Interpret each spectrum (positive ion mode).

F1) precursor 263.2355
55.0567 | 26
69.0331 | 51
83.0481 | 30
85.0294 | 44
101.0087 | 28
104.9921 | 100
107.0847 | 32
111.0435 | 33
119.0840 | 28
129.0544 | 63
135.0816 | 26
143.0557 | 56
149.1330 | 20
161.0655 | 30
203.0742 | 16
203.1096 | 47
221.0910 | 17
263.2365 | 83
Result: Tentative composition C18H31O+. A better scan would help confirm this. RT 178 s.

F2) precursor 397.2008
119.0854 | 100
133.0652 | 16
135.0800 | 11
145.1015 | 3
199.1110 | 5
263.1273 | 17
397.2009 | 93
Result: Composition C24H29O5+; not identified further. RT 178 s.
Assigned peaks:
- 397.2009: C24H29O5+ (precursor)
- 263.1273: C15H19O4+ loss of C9H10O
- 199.1110: C14H15O+ loss of C10H14O4
- 135.0800: C9H11O+
- 133.0652: C9H9O+
- 119.0854: C9H11+
Possible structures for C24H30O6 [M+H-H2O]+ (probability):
- Dimethyldibenzylidene sorbitol, Cc1ccc(C2OC3COC(c4ccc(C)c(C)c4)OC3C(C(O)CO)O2)cc1C, p=0.21
- Cc1ccc(C)c(C2OC3COC(c4cc(C)ccc4C)OC3C(C(O)CO)O2)c1, p=0.04
- none of these, p=0.75

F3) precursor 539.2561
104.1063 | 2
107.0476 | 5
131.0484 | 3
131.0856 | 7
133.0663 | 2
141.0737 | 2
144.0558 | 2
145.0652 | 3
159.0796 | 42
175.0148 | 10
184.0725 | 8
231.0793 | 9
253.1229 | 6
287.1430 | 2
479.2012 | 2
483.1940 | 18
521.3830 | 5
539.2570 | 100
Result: Precursor loses C4H8 to 483.1940. Small ions: 131.0856 C10H11+. RT 179 s.

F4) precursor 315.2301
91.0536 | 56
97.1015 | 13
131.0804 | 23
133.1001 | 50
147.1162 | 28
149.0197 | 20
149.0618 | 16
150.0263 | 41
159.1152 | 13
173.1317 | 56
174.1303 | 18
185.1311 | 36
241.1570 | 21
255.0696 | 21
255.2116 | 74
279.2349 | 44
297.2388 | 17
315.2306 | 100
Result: Tentative composition C21H31O2+. RT 180 s.
Assigned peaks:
- 315.2306: C21H31O2+ (precursor)
- 255.2116: C19H27+ loss of C2H4O2
- 241.1570: C17H21O+ loss of C4H10O
- 185.1311: C14H17+ loss of C7H14O2
- 173.1317: C13H17+ loss of C8H14O2
- 147.1162: C11H15+ loss of C10H16O2
- 133.1001: C10H13+ loss of C11H18O2
- 97.1015: C7H13+
- 91.0536: C7H7+
Possible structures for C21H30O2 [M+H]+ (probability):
- COC(=O)C1(C)CCCC2(C)C3CCC4C(C)=CC(=CCC12)C43, p=0.13
- C=C(C)C1=CCC2C(=C1)CCC1C(C)(C(=O)OC)CCCC21C, p=0.03
- none of these, p=0.84

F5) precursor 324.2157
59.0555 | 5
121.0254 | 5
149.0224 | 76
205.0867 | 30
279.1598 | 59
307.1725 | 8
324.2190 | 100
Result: C18H30NO4+; most likely C18H26O4 as [M+NH4]+. No structure assigned. Class: Benzene and substituted derivatives. A better scan would help confirm this. RT 180 s.
Assigned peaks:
- 324.2190: C18H30NO4+ (precursor)
- 279.1598: C16H23O4+ loss of C2H7N
- 149.0224: C8H5O3+ loss of C10H25NO

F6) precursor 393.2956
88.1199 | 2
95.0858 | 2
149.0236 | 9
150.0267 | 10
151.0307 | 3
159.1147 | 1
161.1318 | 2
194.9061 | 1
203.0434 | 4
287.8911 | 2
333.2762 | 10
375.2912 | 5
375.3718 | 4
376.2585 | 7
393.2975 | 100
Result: Tentative composition C22H42NaO4+. A better scan would help confirm this. RT 181 s.

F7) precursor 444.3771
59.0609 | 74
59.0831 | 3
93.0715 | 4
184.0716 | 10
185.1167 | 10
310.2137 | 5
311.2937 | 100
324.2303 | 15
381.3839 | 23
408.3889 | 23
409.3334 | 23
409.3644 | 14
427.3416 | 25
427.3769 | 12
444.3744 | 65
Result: Small ions: 59.0609 C2H7N2+. Ranked ion formulas (unconfirmed): C24H50N3O4+ (score 0.13, explains 70%). RT 181 s.

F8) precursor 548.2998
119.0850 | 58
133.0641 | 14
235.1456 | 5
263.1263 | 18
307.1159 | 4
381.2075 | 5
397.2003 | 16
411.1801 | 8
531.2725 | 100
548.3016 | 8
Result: C33H42NO6+; most likely C33H38O6 as [M+NH4]+. No structure assigned. RT 182 s.
Assigned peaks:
- 548.3016: C33H42NO6+ (precursor)
- 531.2725: C33H39O6+ loss of NH3
- 411.1801: C24H27O6+ loss of C9H15N
- 397.2003: C24H29O5+ loss of C9H13NO
- 307.1159: C16H19O6+
- 263.1263: C15H19O4+
- 133.0641: C9H9O+
- 119.0850: C9H11+

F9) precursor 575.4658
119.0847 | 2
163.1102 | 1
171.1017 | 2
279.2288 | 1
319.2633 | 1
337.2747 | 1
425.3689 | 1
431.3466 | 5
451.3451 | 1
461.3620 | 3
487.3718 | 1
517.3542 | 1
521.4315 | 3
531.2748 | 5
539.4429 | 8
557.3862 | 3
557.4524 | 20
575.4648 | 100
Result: C36H63O5+; most likely C36H62O5 as [M+H]+. No structure assigned. RT 184 s.
Assigned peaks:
- 575.4648: C36H63O5+ (precursor)
- 557.4524: C36H61O4+ loss of H2O
- 539.4429: C36H59O3+ loss of 2 H2O
- 521.4315: C36H57O2+ loss of 3 H2O
- 461.3620: C29H49O4+ loss of C7H14O
- 337.2747: C21H37O3+
- 319.2633: C21H35O2+
- 171.1017: C9H15O3+
- 163.1102: C11H15O+
- 119.0847: C9H11+

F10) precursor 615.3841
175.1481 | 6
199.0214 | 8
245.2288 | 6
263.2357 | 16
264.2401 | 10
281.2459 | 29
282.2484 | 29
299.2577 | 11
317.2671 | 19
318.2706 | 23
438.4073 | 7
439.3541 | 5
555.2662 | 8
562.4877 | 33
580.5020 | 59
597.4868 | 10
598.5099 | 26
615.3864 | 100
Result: Composition C34H56NaO8+; not identified further. Another ion of the same compound would help confirm this. RT 184 s.

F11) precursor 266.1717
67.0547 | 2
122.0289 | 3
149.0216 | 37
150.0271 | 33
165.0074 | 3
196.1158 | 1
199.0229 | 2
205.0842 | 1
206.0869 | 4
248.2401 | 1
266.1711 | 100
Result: Tentative composition C13H25NNaO3+. Another ion of the same compound would help confirm this. RT 186 s.

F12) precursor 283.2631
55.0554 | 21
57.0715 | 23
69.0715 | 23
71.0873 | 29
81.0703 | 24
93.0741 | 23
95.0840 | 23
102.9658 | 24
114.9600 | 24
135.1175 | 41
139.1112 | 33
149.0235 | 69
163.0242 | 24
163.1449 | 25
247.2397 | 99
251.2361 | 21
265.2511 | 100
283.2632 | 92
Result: Composition C18H35O2+; not identified further. May be an in-source fragment. RT 186 s.

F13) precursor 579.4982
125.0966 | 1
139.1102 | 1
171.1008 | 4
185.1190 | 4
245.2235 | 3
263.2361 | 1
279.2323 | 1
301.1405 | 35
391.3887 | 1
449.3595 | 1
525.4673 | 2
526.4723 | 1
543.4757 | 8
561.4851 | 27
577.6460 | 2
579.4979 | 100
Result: Precursor loses H2O to 561.4851, 2 H2O to 543.4757. RT 187 s.

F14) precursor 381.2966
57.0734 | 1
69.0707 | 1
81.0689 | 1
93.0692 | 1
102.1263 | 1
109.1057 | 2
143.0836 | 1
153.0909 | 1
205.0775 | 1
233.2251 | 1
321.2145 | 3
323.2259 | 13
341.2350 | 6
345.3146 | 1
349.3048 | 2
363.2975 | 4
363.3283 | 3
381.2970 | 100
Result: Small ions: 93.0692 C7H9+, 69.0707 C5H9+. RT 189 s.

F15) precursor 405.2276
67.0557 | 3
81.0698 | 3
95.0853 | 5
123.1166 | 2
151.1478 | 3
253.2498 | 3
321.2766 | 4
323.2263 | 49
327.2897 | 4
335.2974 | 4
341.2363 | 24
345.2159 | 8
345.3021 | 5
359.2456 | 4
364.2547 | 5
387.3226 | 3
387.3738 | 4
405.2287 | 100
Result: Small ions: 151.1478 C11H19+, 95.0853 C7H11+, 81.0698 C6H9+. RT 189 s.

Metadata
Preparation in this study: Serum lipid extraction.
Method: LC-QTOF positive mode
Run type: pooled QC
Title: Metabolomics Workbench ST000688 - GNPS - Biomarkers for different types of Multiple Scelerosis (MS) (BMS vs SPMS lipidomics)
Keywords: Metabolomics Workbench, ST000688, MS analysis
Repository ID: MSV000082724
